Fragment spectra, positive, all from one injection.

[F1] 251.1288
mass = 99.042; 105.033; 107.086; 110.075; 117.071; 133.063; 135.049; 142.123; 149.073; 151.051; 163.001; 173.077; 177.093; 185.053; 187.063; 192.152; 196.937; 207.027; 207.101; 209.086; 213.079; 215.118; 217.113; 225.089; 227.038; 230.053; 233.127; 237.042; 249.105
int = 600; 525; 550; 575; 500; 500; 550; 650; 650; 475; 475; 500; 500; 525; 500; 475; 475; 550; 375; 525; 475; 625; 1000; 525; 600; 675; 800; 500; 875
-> Best ion formula, uncertain: C14H19O4+. Possibly formed in the source. RT 2.3 min.

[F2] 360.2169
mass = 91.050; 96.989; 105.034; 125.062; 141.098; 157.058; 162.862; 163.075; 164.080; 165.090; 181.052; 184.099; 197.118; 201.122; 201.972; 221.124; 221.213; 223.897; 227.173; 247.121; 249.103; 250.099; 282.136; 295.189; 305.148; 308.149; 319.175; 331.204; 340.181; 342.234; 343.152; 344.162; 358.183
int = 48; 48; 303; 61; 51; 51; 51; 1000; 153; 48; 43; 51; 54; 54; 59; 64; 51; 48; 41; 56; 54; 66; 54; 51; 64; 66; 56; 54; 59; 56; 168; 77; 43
ann = -; -; C7H5O+; -; -; -; -; C10H11O2+; -; C10H13O2+; -; -; -; -; -; -; -; -; -; -; -; -; -; C17H27O4+ (loss of C4H3N); -; -; -; -; -; -; -; -; -
-> Best ion formula, uncertain: C21H30NO4+. RT 2.4 min.

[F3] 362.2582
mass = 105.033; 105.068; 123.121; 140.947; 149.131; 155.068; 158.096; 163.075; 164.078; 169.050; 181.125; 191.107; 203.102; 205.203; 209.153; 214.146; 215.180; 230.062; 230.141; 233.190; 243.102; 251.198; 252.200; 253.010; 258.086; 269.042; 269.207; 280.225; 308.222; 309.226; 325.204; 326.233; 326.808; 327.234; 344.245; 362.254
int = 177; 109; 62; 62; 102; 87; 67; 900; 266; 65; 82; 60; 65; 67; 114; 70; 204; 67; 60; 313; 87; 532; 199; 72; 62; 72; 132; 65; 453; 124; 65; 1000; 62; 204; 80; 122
ann = C7H5O+; C8H9+; -; -; C11H17+; C8H11O3+; C11H12N+; C10H11O2+; -; C8H9O4+; -; C12H15O2+; -; -; -; -; C16H23+; -; -; C16H25O+; -; C16H27O2+; -; -; -; -; C16H29O3+ (loss of C2H7NO3); C17H30NO2+ (loss of CH6O4); C18H30NO3+ (loss of 3 H2O); -; -; C18H32NO4+ (loss of 2 H2O); -; -; -; C18H36NO6+ (precursor)
-> Best ion formula, uncertain: C18H36NO6+. RT 3.2 min.

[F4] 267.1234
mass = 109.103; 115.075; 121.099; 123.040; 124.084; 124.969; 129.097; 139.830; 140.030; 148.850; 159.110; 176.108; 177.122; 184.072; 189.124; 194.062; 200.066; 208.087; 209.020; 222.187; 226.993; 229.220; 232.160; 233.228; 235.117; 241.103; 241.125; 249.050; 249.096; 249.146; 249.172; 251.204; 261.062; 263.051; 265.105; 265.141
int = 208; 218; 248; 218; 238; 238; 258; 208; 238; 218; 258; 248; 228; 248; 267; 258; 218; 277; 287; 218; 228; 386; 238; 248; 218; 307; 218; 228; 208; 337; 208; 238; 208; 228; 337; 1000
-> Best ion formula, uncertain: C14H19O5+. A better scan would help confirm this. RT 3.3 min.

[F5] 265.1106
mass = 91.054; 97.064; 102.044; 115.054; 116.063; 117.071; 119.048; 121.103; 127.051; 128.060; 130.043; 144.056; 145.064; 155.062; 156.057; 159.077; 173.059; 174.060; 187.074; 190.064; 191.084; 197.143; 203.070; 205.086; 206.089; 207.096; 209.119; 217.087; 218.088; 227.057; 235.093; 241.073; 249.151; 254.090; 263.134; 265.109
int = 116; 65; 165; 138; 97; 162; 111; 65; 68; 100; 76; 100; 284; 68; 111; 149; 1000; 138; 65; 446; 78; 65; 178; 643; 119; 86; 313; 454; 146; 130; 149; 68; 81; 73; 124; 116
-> Reads as metal adduct ion. RT 3.0 min.

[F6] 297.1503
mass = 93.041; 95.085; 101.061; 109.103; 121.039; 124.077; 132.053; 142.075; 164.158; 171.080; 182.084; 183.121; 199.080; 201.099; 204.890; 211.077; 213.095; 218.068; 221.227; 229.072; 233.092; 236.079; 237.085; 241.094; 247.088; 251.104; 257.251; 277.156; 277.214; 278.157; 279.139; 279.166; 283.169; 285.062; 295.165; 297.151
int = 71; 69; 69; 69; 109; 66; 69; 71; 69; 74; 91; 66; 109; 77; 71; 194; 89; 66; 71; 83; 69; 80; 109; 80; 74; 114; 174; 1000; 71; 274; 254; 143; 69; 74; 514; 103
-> Best ion formula, uncertain: C19H21O3+. A better scan would help confirm this. Some main peaks are unassigned, so the spectrum may be mixed. RT 3.2 min.

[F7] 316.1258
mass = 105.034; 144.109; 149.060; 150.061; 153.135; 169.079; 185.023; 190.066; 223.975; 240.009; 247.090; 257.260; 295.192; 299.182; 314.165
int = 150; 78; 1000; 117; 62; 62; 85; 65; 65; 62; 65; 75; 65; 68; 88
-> [M+H]+ of C18H18O5; best candidate, uncertain: Diethylene glycol dibenzoate, O=C(OCCOCCOC(=O)c1ccccc1)c1ccccc1. The selected precursor is its M+1 isotope peak. RT 1.0 min.

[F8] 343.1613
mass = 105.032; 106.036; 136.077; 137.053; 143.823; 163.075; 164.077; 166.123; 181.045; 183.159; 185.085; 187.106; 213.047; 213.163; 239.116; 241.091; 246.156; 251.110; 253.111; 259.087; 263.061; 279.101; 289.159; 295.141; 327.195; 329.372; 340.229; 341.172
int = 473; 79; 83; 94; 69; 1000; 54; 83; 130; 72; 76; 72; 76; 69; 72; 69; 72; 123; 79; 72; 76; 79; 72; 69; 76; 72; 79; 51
ann = C7H5O+; -; -; C3H9N2O4+; -; C10H11O2+; -; C10H16NO+; -; -; -; C8H15N2O3+; -; C16H21+; C15H15N2O+; -; -; -; -; C17H11N2O+ (loss of C2H12O3); -; C18H15O3+ (loss of CH8N2O); -; C18H19N2O2+ (loss of CH4O2); -; -; -; -
-> Best ion formula, uncertain: C19H23N2O4+. A better scan would help confirm this. RT 2.3 min.

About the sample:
Sample origin: Homo sapiens
MS platform: maXis
Material: skin swab
Project: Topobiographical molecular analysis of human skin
